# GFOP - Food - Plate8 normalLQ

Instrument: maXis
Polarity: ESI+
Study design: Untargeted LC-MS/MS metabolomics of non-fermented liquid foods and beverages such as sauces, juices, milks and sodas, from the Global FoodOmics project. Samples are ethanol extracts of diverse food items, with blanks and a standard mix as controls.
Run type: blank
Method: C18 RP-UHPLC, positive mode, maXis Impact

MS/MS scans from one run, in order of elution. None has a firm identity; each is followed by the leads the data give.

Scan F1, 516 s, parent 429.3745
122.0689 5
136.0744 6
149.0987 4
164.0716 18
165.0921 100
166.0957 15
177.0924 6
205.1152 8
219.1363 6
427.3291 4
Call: The ion is C29H49O2+. This scan alone may not settle the call.

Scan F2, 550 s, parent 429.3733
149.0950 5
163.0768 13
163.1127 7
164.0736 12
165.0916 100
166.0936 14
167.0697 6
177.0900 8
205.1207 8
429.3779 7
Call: The ion is C29H49O2+. This scan alone may not settle the call.
Fragment ions: 177.0900: C11H13O2+ | 165.0916: C10H13O2+ | 163.1127: C11H15O+

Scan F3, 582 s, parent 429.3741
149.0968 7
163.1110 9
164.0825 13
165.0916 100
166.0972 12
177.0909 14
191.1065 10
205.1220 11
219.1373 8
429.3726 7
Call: Ion C29H49O2+, likely [M+H]+ of C29H48O2; structure open.
Fragment ions: 429.3726: C29H49O2+ (precursor) | 219.1373: C14H19O2+ | 205.1220: C13H17O2+ | 191.1065: C12H15O2+ | 177.0909: C11H13O2+ | 165.0916: C10H13O2+ | 164.0825: C10H12O2+• | 163.1110: C11H15O+ | 149.0968: C10H13O+
Structure candidates for C29H48O2 [M+H]+, most likely first: C=C(C)CCCC(C)CCCC(C)CCCC1(C)CCc2c(C)c(O)c(C)c(C)c2O1 30% | C=C(C)C(CCC(C)CCCC(C)C)CCC1(C)CCc2c(C)c(O)c(C)c(C)c2O1 3% | none of these 67%

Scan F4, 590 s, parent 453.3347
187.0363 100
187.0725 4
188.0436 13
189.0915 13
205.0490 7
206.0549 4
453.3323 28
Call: Tentative composition C28H46NaO3+.
Fragment ions: 453.3323: C28H46NaO3+ (precursor) | 189.0915: C12H13O2+ | 188.0436: C9H9NaO3+• | 187.0363: C9H8NaO3+
Structure candidates for C28H46O3 [M+Na]+, most likely first: Cc1c(O)cc2c(c1C=O)OC(C)(CCCC(C)CCCC(C)CCCC(C)C)CC2 11% | Cc1cc(O)c(C=O)c2c1OC(C)(CCCC(C)CCCC(C)CCCC(C)C)CC2 10% | CC(=O)c1c(O)ccc2c1OC(C)(CCCC(C)CCCC(C)CCCC(C)C)CC2 6% | CC(=O)c1cc2c(cc1O)OC(C)(CCCC(C)CCCC(C)CCCC(C)C)CC2 4% | none of these 69%

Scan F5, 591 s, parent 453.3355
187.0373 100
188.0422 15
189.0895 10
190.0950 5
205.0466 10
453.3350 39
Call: Tentative composition C28H46NaO3+.
Fragment ions: 453.3350: C28H46NaO3+ (precursor) | 189.0895: C10H14NaO2+ | 187.0373: C9H8NaO3+
Structure candidates for C28H46O3 [M+Na]+, most likely first: Cc1c(O)cc2c(c1C=O)OC(C)(CCCC(C)CCCC(C)CCCC(C)C)CC2 11% | Cc1cc(O)c(C=O)c2c1OC(C)(CCCC(C)CCCC(C)CCCC(C)C)CC2 10% | CC(=O)c1c(O)ccc2c1OC(C)(CCCC(C)CCCC(C)CCCC(C)C)CC2 6% | CC(=O)c1cc2c(cc1O)OC(C)(CCCC(C)CCCC(C)CCCC(C)C)CC2 4% | none of these 69%

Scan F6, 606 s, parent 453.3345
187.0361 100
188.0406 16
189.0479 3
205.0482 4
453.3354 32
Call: Tentative composition C28H46NaO3+.
Fragment ions: 453.3354: C28H46NaO3+ (precursor) | 187.0361: C9H8NaO3+
Structure candidates for C28H46O3 [M+Na]+, most likely first: Cc1c(O)cc2c(c1C=O)OC(C)(CCCC(C)CCCC(C)CCCC(C)C)CC2 11% | Cc1cc(O)c(C=O)c2c1OC(C)(CCCC(C)CCCC(C)CCCC(C)C)CC2 10% | CC(=O)c1c(O)ccc2c1OC(C)(CCCC(C)CCCC(C)CCCC(C)C)CC2 6% | CC(=O)c1cc2c(cc1O)OC(C)(CCCC(C)CCCC(C)CCCC(C)C)CC2 4% | none of these 69%

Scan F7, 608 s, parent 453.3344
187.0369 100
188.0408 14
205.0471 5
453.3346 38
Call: Tentative composition C28H46NaO3+.
Fragment ions: 453.3346: C28H46NaO3+ (precursor) | 187.0369: C9H8NaO3+
Structure candidates for C28H46O3 [M+Na]+, most likely first: Cc1c(O)cc2c(c1C=O)OC(C)(CCCC(C)CCCC(C)CCCC(C)C)CC2 11% | Cc1cc(O)c(C=O)c2c1OC(C)(CCCC(C)CCCC(C)CCCC(C)C)CC2 10% | CC(=O)c1c(O)ccc2c1OC(C)(CCCC(C)CCCC(C)CCCC(C)C)CC2 6% | CC(=O)c1cc2c(cc1O)OC(C)(CCCC(C)CCCC(C)CCCC(C)C)CC2 4% | none of these 69%

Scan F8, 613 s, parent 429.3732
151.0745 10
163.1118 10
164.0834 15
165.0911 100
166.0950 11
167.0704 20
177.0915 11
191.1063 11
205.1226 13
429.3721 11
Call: Tentative composition C29H49O2+.
Fragment ions: 429.3721: C29H49O2+ (precursor) | 205.1226: C13H17O2+ | 191.1063: C12H15O2+ | 177.0915: C11H13O2+ | 165.0911: C10H13O2+ | 164.0834: C10H12O2+• | 163.1118: C11H15O+ | 151.0745: C9H11O2+
Structure candidates, most likely first: Cc1c(C)c2c(c(C)c1O)C=CC(C)(CCCC(C)CCCC(C)CCCC(C)C)O2 as [M+H]+ 30% | Tocopherylquinone, CC1=C(C)C(=O)C(CCC(C)(O)CCCC(C)CCCC(C)CCCC(C)C)=C(C)C1=O as [M+H-H2O]+ 7% | none of these 63%

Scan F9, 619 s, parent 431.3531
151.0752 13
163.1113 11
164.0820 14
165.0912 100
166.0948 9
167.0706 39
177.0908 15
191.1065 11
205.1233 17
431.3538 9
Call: Tentative composition C28H47O3+. This scan alone may not settle the call.
Fragment ions: 431.3538: C28H47O3+ (precursor) | 205.1233: C13H17O2+ | 191.1065: C12H15O2+ | 177.0908: C11H13O2+ | 167.0706: C9H11O3+ | 165.0912: C10H13O2+ | 163.1113: C11H15O+ | 151.0752: C9H11O2+
Structure candidates for C28H46O3 [M+H]+, most likely first: CC1=C(C)C2=C(CCC(C)(CCCC(C)CCCC(C)CCCC(C)C)O2)C(=O)C1=O 7% | CC(=CCC1=C(O)C(C)=C(C)C(=O)C1=O)CCCC(C)CCCC(C)CCCC(C)C 4% | Cc1c(O)cc2c(c1C)OC(C)(CCCC(C)CCCC(C)CCCC(C)C)CC2=O 3% | none of these 86%

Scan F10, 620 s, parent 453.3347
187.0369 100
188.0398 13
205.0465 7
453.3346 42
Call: Tentative composition C28H46NaO3+.
Fragment ions: 453.3346: C28H46NaO3+ (precursor) | 187.0369: C9H8NaO3+
Structure candidates for C28H46O3 [M+Na]+, most likely first: Cc1c(O)cc2c(c1C=O)OC(C)(CCCC(C)CCCC(C)CCCC(C)C)CC2 11% | Cc1cc(O)c(C=O)c2c1OC(C)(CCCC(C)CCCC(C)CCCC(C)C)CC2 10% | CC(=O)c1c(O)ccc2c1OC(C)(CCCC(C)CCCC(C)CCCC(C)C)CC2 6% | CC(=O)c1cc2c(cc1O)OC(C)(CCCC(C)CCCC(C)CCCC(C)C)CC2 4% | none of these 69%

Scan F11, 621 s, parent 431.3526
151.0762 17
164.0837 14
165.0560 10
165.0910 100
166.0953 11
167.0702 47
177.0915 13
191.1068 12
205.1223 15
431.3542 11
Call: Tentative composition C28H47O3+. This scan alone may not settle the call.
Fragment ions: 431.3542: C28H47O3+ (precursor) | 205.1223: C13H17O2+ | 191.1068: C12H15O2+ | 177.0915: C11H13O2+ | 167.0702: C9H11O3+ | 165.0910: C10H13O2+ | 164.0837: C10H12O2+• | 151.0762: C9H11O2+
Structure candidates for C28H46O3 [M+H]+, most likely first: CC1=C(C)C2=C(CCC(C)(CCCC(C)CCCC(C)CCCC(C)C)O2)C(=O)C1=O 7% | CC(=CCC1=C(O)C(C)=C(C)C(=O)C1=O)CCCC(C)CCCC(C)CCCC(C)C 4% | Cc1c(O)cc2c(c1C)OC(C)(CCCC(C)CCCC(C)CCCC(C)C)CC2=O 3% | none of these 86%

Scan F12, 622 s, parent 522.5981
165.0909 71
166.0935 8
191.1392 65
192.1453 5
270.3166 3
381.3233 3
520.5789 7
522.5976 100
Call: The ion is C36H76N+. This scan alone may not settle the call. Some main peaks are unassigned, so the spectrum may be mixed.

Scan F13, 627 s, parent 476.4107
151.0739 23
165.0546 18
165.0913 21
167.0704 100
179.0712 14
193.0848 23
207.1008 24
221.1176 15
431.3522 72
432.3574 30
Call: Neutral losses: C2H7N to 431.3522. Candidate ion formulas, none certain: C30H54NO3+ 0.78. If right, neutral C30H53NO3, [M+H]+. Under C30H54NO3+: fragment formulas: 431.3522 C28H47O3+, 221.1176 C13H17O3+, 207.1008 C12H15O3+, 193.0848 C11H13O3+, 179.0712 C10H11O3+, 167.0704 C9H11O3+, 165.0913 C10H13O2+, 165.0546 C9H9O3+. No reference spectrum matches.

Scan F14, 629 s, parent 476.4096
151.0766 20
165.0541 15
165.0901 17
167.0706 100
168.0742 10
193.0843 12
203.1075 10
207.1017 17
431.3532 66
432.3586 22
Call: Neutral losses: C2H7N to 431.3532. Candidate ion formulas, none certain: C30H54NO3+ 0.75. If right, neutral C30H53NO3, [M+H]+. Under C30H54NO3+: assigned ions: 431.3532 C28H47O3+, 207.1017 C12H15O3+, 203.1075 C13H15O2+, 167.0706 C9H11O3+, 165.0901 C10H13O2+, 165.0541 C9H9O3+. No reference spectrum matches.

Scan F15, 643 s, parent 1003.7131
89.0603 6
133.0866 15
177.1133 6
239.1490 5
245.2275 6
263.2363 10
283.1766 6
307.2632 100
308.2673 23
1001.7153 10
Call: Low-mass fragments fit 89.0603 C4H9O2+. No confident formula. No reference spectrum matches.

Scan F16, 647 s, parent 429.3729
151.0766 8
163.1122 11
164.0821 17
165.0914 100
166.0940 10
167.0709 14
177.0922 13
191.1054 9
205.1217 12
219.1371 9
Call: Ion C29H49O2+, likely [M+H]+ of C29H48O2; structure open.
Fragment ions: 219.1371: C14H19O2+ | 205.1217: C13H17O2+ | 165.0914: C10H13O2+ | 163.1122: C11H15O+
Structure candidates for C29H48O2 [M+H]+, most likely first: C=C(C)CCCC(C)CCCC(C)CCCC1(C)CCc2c(C)c(O)c(C)c(C)c2O1 30% | C=C(C)C(CCC(C)CCCC(C)C)CCC1(C)CCc2c(C)c(O)c(C)c(C)c2O1 3% | none of these 67%

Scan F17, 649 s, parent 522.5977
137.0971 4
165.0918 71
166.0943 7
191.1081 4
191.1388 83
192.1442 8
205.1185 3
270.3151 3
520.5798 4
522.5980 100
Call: The ion is C36H76N+. This scan alone may not settle the call. Some main peaks are unassigned, so the spectrum may be mixed.

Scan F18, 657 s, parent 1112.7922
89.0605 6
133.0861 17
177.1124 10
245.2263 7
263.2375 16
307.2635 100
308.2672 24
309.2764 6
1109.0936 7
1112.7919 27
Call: Low-mass fragments fit 89.0605 C4H9O2+. No confident formula. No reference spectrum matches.

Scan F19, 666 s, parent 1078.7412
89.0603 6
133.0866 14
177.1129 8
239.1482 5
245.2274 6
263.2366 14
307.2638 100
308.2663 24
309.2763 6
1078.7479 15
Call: Low-mass fragments fit 89.0603 C4H9O2+. No confident formula. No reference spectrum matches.

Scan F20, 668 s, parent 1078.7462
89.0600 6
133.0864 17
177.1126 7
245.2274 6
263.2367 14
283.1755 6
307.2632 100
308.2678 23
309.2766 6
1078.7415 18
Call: Low-mass fragments fit 89.0600 C4H9O2+. No confident formula. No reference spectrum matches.

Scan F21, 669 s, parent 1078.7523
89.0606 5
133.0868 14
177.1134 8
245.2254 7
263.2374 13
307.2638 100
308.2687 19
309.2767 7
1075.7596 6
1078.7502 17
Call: Low-mass fragments fit 89.0606 C4H9O2+. No confident formula. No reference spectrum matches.

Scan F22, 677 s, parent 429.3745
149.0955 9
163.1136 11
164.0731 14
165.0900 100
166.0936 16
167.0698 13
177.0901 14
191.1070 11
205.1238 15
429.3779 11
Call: The ion is C29H49O2+. Likely class: Prenol lipids. This scan alone may not settle the call.
Fragment ions: 191.1070: C12H15O2+ | 177.0901: C11H13O2+ | 165.0900: C10H13O2+ | 149.0955: C10H13O+
Structure candidates for C29H48O2 [M+H]+, most likely first: C=C(C)CCCC(C)CCCC(C)CCCC1(C)CCc2c(C)c(O)c(C)c(C)c2O1 30% | C=C(C)C(CCC(C)CCCC(C)C)CCC1(C)CCc2c(C)c(O)c(C)c(C)c2O1 3% | none of these 67%

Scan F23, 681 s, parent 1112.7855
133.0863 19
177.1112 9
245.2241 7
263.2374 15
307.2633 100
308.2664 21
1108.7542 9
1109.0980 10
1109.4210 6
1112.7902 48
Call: No confident formula. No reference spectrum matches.

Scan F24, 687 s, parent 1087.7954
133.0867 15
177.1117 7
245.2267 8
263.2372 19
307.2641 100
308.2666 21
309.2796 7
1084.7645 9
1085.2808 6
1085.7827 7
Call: No confident formula. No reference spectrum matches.

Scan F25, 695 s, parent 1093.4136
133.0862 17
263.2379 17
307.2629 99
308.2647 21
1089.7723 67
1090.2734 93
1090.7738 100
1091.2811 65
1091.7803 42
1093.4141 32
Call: No confident formula. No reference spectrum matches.

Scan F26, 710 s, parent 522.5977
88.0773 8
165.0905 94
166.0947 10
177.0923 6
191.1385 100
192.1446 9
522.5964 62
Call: Tentative composition C36H76N+. This scan alone may not settle the call. Some main peaks are unassigned, so the spectrum may be mixed.

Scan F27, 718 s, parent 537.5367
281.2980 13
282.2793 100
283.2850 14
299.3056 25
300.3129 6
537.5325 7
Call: [M+H]+ of C34H68N2O2; a weak lead is N-[2-(hexadecanoylamino)ethyl]hexadecanamide, CCCCCCCCCCCCCCCC(=O)NCCNC(=O)CCCCCCCCCCCCCCC or something close to it.
Fragment ions: 537.5325: C34H69N2O2+ (precursor) | 299.3056: C18H39N2O+ | 282.2793: C18H36NO+
Structure candidates for C34H68N2O2 [M+H]+, most likely first: N-[2-(hexadecanoylamino)ethyl]hexadecanamide, CCCCCCCCCCCCCCCC(=O)NCCNC(=O)CCCCCCCCCCCCCCC 68% | none of these 32%

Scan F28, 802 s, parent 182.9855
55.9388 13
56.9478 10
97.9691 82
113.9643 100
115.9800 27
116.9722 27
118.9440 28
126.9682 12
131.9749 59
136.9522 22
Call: Likely inorganic or metal-containing ion.
